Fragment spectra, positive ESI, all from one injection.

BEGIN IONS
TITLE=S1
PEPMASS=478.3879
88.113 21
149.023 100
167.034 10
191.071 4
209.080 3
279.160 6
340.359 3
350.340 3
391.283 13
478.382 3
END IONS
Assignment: Tentative composition C29H52NO4+. Estimated probability 0.83. Elutes at 5.3 min.
Peak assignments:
88.113 C5H14N+
149.023 C8H5O3+
167.034 C8H7O4+
279.160 C16H23O4+
391.283 C24H39O4+ loss of C5H13N

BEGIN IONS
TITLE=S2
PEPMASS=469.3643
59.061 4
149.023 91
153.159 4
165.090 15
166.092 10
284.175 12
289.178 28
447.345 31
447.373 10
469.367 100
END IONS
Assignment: Ion formula C29H50NaO3+; adduct and structure open. This scan alone may not settle the call. Elutes at 5.6 min.

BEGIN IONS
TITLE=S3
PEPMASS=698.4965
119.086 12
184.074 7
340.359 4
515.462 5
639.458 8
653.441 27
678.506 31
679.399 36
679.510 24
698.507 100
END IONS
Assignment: Mass differences fit C2H7N to 653.441. Fragments with one fitting formula: 119.086 C9H11+. No formula scored well. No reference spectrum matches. Elutes at 5.4 min.

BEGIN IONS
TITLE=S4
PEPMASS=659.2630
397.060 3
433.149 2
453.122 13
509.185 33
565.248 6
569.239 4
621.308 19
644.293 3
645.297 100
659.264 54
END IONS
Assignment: Tentative composition C33H50KO7P2+. This ion alone may not settle the call. Some main peaks are unassigned, so the spectrum may be mixed. Elutes at 4.8 min.

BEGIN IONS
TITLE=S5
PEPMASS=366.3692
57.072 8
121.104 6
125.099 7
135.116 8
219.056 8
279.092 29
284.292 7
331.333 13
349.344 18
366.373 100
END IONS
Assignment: Mass differences fit NH3 to 349.344, H2O + NH3 to 331.333. No formula scored well. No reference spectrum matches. Elutes at 5.4 min.

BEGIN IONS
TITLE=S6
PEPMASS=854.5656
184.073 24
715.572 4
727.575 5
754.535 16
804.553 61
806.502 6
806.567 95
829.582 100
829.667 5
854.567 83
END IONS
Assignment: Tentative composition C50H81NO8P+. This scan alone may not settle the call. Elutes at 5.9 min.

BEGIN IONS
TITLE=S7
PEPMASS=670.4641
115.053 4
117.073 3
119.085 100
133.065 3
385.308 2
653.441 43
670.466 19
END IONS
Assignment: Tentative composition C40H64NO7+. Estimated probability 0.77. Elutes at 5.4 min.
Peak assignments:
119.085 C9H11+
653.441 C40H61O7+ loss of NH3
670.466 C40H64NO7+ precursor

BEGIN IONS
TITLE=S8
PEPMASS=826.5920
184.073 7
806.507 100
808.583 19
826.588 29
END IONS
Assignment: Tentative composition C46H85NO9P+. This ion alone may not settle the call. Some main peaks are unassigned, so the spectrum may be mixed. Elutes at 5.7 min.

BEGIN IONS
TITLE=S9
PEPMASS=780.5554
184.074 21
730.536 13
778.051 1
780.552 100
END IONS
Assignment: Likely formula C44H78NO8P ([M+H]+, ion C44H79NO8P+). Class: Glycerophospholipids. Estimated probability 0.81. Elutes at 5.7 min.
Peak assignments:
184.074 C5H15NO4P+
730.536 C40H77NO8P+ loss of C4H2
780.552 C44H79NO8P+ precursor

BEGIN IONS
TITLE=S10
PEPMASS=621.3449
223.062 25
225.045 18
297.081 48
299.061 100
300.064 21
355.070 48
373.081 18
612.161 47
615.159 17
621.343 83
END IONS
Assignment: Reads as siloxane background ion. Estimated probability 0.95. Elutes at 5.3 min.

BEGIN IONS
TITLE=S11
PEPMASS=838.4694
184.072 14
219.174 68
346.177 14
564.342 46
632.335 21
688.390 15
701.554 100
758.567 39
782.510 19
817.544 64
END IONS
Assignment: Tentative composition C48H69KN3O7+. This ion alone may not settle the call. Estimated probability 0.51. Elutes at 5.3 min.
Peak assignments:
219.174 C15H23O+
782.510 C48H68N3O6+ loss of HKO

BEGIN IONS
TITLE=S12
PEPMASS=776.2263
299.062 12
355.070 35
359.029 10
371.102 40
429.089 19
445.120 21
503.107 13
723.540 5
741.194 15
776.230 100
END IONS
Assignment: Reads as siloxane background ion. Estimated probability 0.95. Elutes at 5.5 min.

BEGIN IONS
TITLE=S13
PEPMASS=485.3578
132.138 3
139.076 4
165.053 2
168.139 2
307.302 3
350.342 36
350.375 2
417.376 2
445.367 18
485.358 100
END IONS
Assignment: Tentative composition C29H50NaO4+. This ion alone may not settle the call. Elutes at 5.1 min.

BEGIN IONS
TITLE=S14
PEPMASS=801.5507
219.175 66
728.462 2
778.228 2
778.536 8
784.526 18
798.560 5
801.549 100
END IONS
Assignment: [M+NH4]+ of C48H69N3O6; best candidate, uncertain: Irganox 3114, CC(C)(C)c1cc(Cn2c(=O)n(Cc3cc(C(C)(C)C)c(O)c(C(C)(C)C)c3)c(=O)n(Cc3cc(C(C)(C)C)c(O)c(C(C)(C)C)c3)c2=O)cc(C(C)(C)C)c1O. Estimated probability 0.64. Elutes at 5.6 min.
Structure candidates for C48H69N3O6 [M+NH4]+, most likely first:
Irganox 3114, CC(C)(C)c1cc(Cn2c(=O)n(Cc3cc(C(C)(C)C)c(O)c(C(C)(C)C)c3)c(=O)n(Cc3cc(C(C)(C)C)c(O)c(C(C)(C)C)c3)c2=O)cc(C(C)(C)C)c1O 0.64
something else 0.36
Peak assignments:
219.175 C15H23O+
784.526 C48H70N3O6+ loss of NH3
801.549 C48H73N4O6+ precursor

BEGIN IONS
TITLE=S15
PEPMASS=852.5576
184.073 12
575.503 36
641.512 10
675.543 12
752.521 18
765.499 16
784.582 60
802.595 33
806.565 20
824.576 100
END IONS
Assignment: Tentative composition C43H83NO13P+. This scan alone may not settle the call. Elutes at 5.3 min.

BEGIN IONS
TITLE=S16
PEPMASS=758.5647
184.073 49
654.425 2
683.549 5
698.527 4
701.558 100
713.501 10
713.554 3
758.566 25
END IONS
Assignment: Tentative composition C42H81NO8P+. Some main peaks are unassigned, so the spectrum may be mixed. Elutes at 5.3 min.

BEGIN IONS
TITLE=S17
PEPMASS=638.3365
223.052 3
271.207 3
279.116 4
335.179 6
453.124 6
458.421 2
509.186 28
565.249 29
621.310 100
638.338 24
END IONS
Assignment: Tentative composition C33H54NO7P2+. Estimated probability 0.59. Elutes at 5.0 min.
Structure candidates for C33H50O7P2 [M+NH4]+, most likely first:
CC(C)(C)c1ccc(OP2OCC3(CO2)COP(=O)(Oc2ccc(C(C)(C)C)cc2C(C)(C)C)OC3)c(C(C)(C)C)c1 0.39
something else 0.61
Peak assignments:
453.124 C21H27O7P2+
509.186 C25H35O7P2+
565.249 C29H43O7P2+ loss of C4H11N
621.310 C33H51O7P2+ loss of NH3
638.338 C33H54NO7P2+ precursor

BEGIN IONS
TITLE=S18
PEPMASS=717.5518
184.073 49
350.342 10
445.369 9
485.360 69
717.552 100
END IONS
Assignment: Tentative composition C39H78N2O7P+. Estimated probability 0.59. Elutes at 5.1 min.
Peak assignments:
184.073 C5H15NO4P+
350.342 C23H44NO+
717.552 C39H78N2O7P+ precursor

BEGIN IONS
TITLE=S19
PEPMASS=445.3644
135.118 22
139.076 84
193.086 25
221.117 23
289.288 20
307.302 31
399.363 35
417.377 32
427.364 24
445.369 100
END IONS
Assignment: Ion formula C29H49O3+; adduct and structure open. This scan alone may not settle the call. Elutes at 5.9 min.

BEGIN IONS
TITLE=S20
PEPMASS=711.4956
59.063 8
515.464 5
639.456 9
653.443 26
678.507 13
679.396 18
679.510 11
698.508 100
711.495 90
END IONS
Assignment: Tentative composition C42H67N2O7+. This ion alone may not settle the call. Some main peaks are unassigned, so the spectrum may be mixed. Elutes at 5.4 min.

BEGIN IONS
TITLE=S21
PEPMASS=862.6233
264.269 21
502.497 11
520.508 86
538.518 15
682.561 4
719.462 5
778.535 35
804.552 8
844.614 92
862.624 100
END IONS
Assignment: Tentatively the lipid Hex2Cer 34:1;O2 (C46H87NO13, [M+H]+). Estimated probability 0.66. Elutes at 5.9 min.
Peak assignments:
264.269 C18H34N+
502.497 C34H64NO+
520.508 C34H66NO2+
538.518 C34H68NO3+
682.561 C40H76NO7+
719.462 C37H67O13+
778.535 C40H76NO13+ loss of C6H12
844.614 C46H86NO12+ loss of H2O
862.624 C46H88NO13+ precursor

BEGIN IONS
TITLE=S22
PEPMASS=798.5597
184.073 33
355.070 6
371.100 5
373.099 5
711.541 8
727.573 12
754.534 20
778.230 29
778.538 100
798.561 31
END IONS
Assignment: Tentative composition C44H81NO9P+. Elutes at 5.6 min.

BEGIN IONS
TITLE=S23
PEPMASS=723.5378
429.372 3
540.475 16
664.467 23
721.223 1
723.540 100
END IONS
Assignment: Tentatively the lipid SM 34:2;O2 (C39H77N2O6P, [M+Na]+). Estimated probability 0.56. Elutes at 5.5 min.
Peak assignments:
664.467 C36H68NNaO6P+ loss of C3H9N
723.540 C39H77N2NaO6P+ precursor

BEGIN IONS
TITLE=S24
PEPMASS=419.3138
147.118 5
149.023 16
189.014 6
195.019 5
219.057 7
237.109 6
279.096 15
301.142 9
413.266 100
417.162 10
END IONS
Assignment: Tentative composition C26H43O4+. Some main peaks are unassigned, so the spectrum may be mixed. Elutes at 5.2 min.

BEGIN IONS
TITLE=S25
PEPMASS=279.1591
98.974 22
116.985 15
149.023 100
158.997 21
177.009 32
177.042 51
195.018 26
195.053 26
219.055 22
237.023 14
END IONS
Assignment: Likely formula C16H22O4 ([M+H]+, ion C16H23O4+). Some main peaks are unassigned, so the spectrum may be mixed. Elutes at 5.2 min.

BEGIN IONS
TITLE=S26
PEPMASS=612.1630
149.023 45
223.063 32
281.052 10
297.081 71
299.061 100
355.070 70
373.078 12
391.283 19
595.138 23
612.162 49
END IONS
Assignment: Reads as siloxane background ion. Estimated probability 0.95. Elutes at 5.3 min.

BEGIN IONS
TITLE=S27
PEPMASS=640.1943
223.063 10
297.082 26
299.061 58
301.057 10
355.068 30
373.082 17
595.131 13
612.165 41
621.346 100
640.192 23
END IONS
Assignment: Reads as siloxane background ion. This scan alone may not settle the call. Estimated probability 0.93. Elutes at 5.3 min.

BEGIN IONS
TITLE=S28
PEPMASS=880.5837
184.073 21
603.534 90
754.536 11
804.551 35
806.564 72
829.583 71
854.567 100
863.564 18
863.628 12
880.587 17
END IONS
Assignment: Tentative composition C45H87NO13P+. This scan alone may not settle the call. Elutes at 5.9 min.

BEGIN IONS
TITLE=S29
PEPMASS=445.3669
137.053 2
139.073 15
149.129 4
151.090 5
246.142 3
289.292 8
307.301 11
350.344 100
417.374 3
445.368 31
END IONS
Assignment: Ion formula C29H49O3+; adduct and structure open. This scan alone may not settle the call. Some main peaks are unassigned, so the spectrum may be mixed. Elutes at 5.1 min.

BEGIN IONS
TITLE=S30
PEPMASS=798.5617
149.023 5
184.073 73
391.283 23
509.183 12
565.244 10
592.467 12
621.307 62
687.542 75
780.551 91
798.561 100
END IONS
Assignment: Likely formula C44H80NO9P ([M+H]+, ion C44H81NO9P+). Class: Glycerophospholipids. Estimated probability 0.74. Elutes at 5.0 min.
Peak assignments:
149.023 C8H5O3+
184.073 C5H15NO4P+
391.283 C24H39O4+
592.467 C32H67NO6P+
780.551 C44H79NO8P+ loss of H2O
798.561 C44H81NO9P+ precursor

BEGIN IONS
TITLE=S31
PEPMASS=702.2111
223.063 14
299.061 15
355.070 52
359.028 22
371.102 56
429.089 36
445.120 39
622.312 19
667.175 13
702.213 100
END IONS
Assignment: Reads as siloxane background ion. Estimated probability 0.95. Elutes at 4.9 min.

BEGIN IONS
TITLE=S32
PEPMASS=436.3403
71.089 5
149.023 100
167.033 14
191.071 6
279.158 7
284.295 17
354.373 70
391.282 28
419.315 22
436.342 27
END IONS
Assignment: Likely formula C26H42O4 ([M+NH4]+, ion C26H46NO4+). Class: Benzene and substituted derivatives. Estimated probability 0.83. Elutes at 5.0 min.
Peak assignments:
149.023 C8H5O3+
167.033 C8H7O4+
191.071 C11H11O3+
279.158 C16H23O4+
284.295 C18H38NO+
391.282 C24H39O4+ loss of C2H7N
419.315 C26H43O4+ loss of NH3
436.342 C26H46NO4+ precursor

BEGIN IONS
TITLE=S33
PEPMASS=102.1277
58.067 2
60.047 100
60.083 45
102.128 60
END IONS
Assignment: Tentative composition C6H16N+. Some main peaks are unassigned, so the spectrum may be mixed. Elutes at 5.1 min.

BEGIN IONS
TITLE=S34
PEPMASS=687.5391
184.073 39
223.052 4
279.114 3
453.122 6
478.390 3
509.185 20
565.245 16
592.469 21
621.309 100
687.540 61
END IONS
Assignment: Tentative composition C38H76N2O6P+. This scan alone may not settle the call. Some main peaks are unassigned, so the spectrum may be mixed. Elutes at 5.0 min.

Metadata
Run type: pooled QC
Study: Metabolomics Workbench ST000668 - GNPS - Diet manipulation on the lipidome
Tags: Metabolomics Workbench, ST000668, MS analysis
MassIVE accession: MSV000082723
